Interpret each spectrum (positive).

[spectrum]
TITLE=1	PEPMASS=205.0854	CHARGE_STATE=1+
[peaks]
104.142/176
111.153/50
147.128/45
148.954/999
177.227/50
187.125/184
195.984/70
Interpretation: Ion formula probably C12H13O3+. This scan alone may not settle the call. Some main peaks are unassigned, so the spectrum may be mixed. tR 10.8 min.

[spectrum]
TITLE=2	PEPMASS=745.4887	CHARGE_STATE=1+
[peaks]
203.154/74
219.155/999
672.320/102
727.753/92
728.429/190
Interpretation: Ion formula probably C44H65N4O6+. Another ion of the same compound would help confirm this. Some main peaks are unassigned, so the spectrum may be mixed. tR 10.9 min.

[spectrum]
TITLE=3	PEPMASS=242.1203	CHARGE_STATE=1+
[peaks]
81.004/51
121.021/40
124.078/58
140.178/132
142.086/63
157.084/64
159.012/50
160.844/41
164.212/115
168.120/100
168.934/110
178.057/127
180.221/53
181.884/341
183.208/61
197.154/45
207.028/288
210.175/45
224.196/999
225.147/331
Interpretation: Losses from the precursor: C2H2O3 to 168.120. Low-mass fragments fit 142.086 C7H12NO2+. tR 11.1 min.

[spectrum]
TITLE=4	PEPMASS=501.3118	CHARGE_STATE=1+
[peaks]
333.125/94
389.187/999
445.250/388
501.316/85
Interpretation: Likely formula C30H45O4P ([M+H]+, ion C30H46O4P+). tR 11.4 min.
Peaks: m/z 333.125 C18H22O4P+; m/z 389.187 C22H30O4P+; m/z 445.250 C26H38O4P+ (C4H8 lost); m/z 501.316 C30H46O4P+ (precursor)
Chance of each structure for C30H45O4P [M+H]+: CC1c2cc(C(C)(C)C)cc(C(C)(C)C)c2OP(=O)(O)Oc2c1cc(C(C)(C)C)cc2C(C)(C)C: 0.22; Cc1c(C(C)(C)C)cc(C(C)(C)C)c2c1-c1c(C)c(C(C)(C)C)cc(C(C)(C)C)c1OP(=O)(O)O2: 0.06; CC(C)(C)c1cc2c(c(C(C)(C)C)c1)OP(=O)(O)Oc1c(cc(C(C)(C)C)cc1C(C)(C)C)CC2: 0.04; other: 0.68

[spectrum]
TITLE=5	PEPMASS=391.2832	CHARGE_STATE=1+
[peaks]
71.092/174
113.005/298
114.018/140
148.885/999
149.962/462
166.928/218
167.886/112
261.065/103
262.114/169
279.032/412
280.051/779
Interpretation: Ion formula probably C24H39O4+. This scan alone may not settle the call. Some main peaks are unassigned, so the spectrum may be mixed. tR 11.4 min.

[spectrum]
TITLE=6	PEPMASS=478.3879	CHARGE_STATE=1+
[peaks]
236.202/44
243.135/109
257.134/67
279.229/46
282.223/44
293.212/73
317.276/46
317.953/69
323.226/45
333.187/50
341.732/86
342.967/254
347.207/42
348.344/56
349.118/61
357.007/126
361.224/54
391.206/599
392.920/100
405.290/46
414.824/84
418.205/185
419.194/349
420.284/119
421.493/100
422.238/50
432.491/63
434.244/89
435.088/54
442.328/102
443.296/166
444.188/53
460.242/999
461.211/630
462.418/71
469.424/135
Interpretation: Ion formula probably C29H52NO4+. Some main peaks are unassigned, so the spectrum may be mixed. tR 11.5 min.

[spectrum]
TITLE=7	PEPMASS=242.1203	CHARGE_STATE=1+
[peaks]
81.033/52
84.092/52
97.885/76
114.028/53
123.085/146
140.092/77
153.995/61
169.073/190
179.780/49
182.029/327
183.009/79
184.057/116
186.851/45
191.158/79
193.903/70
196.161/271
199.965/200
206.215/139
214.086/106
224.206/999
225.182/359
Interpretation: Ion formula probably C12H20NO2S+. This scan alone may not settle the call. Some main peaks are unassigned, so the spectrum may be mixed. tR 11.5 min.

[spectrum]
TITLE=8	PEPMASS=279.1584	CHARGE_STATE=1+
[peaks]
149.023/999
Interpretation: Tentatively Dibutyl phthalate, CCCCOC(=O)c1ccccc1C(=O)OCCCC or a related isomer (C16H22O4, [M+H]+). Likely class: Benzene and substituted derivatives. tR 11.5 min.
Peaks: m/z 149.023 C8H5O3+
Chance of each structure for C16H22O4 [M+H]+: Dibutyl phthalate, CCCCOC(=O)c1ccccc1C(=O)OCCCC: 0.52; Diisobutyl phthalate, CC(C)COC(=O)c1ccccc1C(=O)OCC(C)C: 0.07; MEHP, CCCCC(CC)COC(=O)c1ccccc1C(=O)O: 0.05; other: 0.36

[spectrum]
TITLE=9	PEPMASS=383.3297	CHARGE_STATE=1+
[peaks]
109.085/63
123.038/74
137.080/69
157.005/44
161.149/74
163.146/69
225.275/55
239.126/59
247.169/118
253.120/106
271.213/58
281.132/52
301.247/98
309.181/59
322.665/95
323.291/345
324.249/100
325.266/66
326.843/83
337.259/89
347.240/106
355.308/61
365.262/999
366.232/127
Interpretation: Ion formula probably C27H43O+. Another ion of the same compound would help confirm this. tR 11.6 min.

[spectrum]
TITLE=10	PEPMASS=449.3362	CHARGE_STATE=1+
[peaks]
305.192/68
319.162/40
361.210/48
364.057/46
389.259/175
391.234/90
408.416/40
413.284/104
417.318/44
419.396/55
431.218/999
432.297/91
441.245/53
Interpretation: Ion formula probably C26H45N2O4+. This scan alone may not settle the call. Some main peaks are unassigned, so the spectrum may be mixed. tR 11.7 min.

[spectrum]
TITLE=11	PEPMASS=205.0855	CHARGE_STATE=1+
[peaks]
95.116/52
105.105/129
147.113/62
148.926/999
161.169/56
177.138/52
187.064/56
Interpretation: Ion formula probably C12H13O3+. This scan alone may not settle the call. Some main peaks are unassigned, so the spectrum may be mixed. tR 11.7 min.

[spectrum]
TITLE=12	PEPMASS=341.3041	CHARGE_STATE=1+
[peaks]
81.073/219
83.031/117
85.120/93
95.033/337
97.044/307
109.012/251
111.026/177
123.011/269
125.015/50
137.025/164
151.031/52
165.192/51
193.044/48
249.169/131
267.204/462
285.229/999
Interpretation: The ion is C21H41O3+. This scan alone may not settle the call. Some main peaks are unassigned, so the spectrum may be mixed. tR 11.7 min.

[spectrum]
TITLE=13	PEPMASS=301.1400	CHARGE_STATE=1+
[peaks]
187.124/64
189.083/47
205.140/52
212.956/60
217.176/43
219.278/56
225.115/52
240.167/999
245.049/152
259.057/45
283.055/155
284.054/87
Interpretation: The ion is C16H22NaO4+. This scan alone may not settle the call. tR 11.9 min.

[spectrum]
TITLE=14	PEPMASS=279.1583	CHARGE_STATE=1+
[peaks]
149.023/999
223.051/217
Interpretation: Likely formula C16H22O4 ([M+H]+, ion C16H23O4+). Likely class: Benzene and substituted derivatives. tR 12.1 min.
Peaks: m/z 149.023 C8H5O3+
Chance of each structure for C16H22O4 [M+H]+: Dibutyl phthalate, CCCCOC(=O)c1ccccc1C(=O)OCCCC: 0.30; Diisobutyl phthalate, CC(C)COC(=O)c1ccccc1C(=O)OCC(C)C: 0.07; Octyl hydrogen phthalate, CCCCCCCCOC(=O)c1ccccc1C(=O)O: 0.06; other: 0.57

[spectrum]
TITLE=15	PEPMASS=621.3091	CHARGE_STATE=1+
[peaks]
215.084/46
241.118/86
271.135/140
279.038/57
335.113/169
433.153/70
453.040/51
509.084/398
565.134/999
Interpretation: The ion is C33H51O7P2+. This scan alone may not settle the call. Some main peaks are unassigned, so the spectrum may be mixed. tR 12.2 min.

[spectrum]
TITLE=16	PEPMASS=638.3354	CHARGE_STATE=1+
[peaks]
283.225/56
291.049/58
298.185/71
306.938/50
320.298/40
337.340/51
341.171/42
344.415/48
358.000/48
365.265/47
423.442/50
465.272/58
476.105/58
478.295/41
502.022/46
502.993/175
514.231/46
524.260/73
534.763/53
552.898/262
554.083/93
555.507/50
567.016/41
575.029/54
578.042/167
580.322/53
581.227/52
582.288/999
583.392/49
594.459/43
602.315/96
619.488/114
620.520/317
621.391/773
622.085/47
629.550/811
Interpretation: Ion formula probably C33H54NO7P2+. Another ion of the same compound would help confirm this. Some main peaks are unassigned, so the spectrum may be mixed. tR 12.2 min.

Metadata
Organism: Homo sapiens
Acquired on: LTQ Velos ETD
Material: blood plasma
Method: LC-MS/MS lipidomics, positive mode
Clinical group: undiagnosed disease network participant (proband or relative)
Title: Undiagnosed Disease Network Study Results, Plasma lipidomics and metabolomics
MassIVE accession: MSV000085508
